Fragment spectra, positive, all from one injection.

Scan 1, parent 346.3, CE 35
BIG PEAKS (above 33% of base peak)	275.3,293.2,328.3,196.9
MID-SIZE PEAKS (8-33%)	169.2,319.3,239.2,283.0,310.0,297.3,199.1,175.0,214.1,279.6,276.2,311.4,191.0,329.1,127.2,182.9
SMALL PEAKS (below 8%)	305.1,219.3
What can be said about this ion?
Best ion formula, uncertain: C18H36NO5+. The call may need more than this one scan. Observed at 4224 s.

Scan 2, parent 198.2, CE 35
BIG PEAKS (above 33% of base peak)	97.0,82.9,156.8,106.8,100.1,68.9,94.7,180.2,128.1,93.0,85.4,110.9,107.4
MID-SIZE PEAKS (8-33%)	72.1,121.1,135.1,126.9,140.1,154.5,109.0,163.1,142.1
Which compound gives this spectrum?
Best ion formula, uncertain: C12H24NO+. The call may need more than this one scan. Observed at 4226 s.

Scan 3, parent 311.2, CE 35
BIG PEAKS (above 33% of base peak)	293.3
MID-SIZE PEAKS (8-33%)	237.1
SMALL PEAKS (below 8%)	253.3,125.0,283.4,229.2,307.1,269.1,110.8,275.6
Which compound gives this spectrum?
Best ion formula, uncertain: C18H31O4+. The call may need more than this one scan. Observed at 4226 s.

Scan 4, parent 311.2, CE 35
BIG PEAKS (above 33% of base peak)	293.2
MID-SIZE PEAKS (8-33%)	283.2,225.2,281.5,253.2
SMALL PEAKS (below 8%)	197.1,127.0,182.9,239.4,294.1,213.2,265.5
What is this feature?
Best ion formula, uncertain: C18H31O4+. The call may need more than this one scan. Observed at 4227 s.

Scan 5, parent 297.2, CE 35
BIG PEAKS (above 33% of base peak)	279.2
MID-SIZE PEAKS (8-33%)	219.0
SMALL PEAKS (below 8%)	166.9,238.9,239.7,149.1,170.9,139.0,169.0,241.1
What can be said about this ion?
Best ion formula, uncertain: C18H33O3+. The call may need more than this one scan. Observed at 4228 s.

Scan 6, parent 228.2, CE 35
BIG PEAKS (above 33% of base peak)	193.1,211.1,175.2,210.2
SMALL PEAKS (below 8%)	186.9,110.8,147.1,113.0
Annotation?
Best ion formula, uncertain: C13H26NO2+. A better scan would help confirm this. Observed at 4241 s.

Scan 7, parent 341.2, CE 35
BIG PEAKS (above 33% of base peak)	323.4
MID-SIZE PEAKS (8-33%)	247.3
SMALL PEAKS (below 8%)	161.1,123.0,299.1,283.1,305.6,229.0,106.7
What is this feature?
Best ion formula, uncertain: C23H33O2+. The call may need more than this one scan. Observed at 4241 s.

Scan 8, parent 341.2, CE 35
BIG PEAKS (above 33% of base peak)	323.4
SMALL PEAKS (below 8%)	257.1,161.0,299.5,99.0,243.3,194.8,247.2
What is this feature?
Best ion formula, uncertain: C23H33O2+. The call may need more than this one scan. Observed at 4242 s.

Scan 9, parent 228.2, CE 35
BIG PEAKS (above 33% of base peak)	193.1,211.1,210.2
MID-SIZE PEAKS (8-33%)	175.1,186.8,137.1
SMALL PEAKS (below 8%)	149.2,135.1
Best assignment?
Best ion formula, uncertain: C13H26NO2+. A better scan would help confirm this. Observed at 4243 s.

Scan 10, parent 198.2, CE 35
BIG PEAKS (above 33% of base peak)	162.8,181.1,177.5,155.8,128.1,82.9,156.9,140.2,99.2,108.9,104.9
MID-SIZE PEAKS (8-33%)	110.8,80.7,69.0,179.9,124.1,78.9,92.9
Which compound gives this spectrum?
Best ion formula, uncertain: C12H24NO+. The call may need more than this one scan. Observed at 4247 s.

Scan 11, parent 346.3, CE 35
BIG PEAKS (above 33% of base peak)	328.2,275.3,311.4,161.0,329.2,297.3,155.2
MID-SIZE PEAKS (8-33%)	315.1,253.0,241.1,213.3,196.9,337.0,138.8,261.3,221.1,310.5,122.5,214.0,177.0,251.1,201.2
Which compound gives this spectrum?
Best ion formula, uncertain: C18H36NO5+. The call may need more than this one scan. Observed at 4248 s.

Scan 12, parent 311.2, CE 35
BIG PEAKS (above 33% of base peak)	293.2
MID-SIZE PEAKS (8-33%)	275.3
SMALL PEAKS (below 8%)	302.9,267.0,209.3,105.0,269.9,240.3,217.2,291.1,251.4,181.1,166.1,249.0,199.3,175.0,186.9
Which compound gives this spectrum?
Best ion formula, uncertain: C18H31O4+. The call may need more than this one scan. Observed at 4248 s.

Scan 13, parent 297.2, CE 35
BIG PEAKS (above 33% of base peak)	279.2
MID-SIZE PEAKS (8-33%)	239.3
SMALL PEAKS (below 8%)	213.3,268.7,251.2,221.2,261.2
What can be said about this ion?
Best ion formula, uncertain: C18H33O3+. The call may need more than this one scan. Observed at 4257 s.

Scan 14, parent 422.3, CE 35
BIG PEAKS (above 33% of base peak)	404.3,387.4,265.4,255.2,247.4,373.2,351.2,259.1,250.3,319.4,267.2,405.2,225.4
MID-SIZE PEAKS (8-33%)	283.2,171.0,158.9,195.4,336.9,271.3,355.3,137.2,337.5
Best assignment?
Best ion formula, uncertain: C24H40NO5+. The call may need more than this one scan. The spectrum may be mixed. Observed at 4257 s.

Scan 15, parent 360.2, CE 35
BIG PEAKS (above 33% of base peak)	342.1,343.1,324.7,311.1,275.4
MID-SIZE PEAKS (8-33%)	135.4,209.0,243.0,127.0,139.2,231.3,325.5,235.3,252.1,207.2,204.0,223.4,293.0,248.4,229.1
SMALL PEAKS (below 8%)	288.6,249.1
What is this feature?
Best ion formula, uncertain: C18H34NO6+. The call may need more than this one scan. The spectrum may be mixed. Observed at 4257 s.

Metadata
MS platform: LTQ-FT (Thermo Fisher Scientific)
Run details: a blank or control run
Dataset: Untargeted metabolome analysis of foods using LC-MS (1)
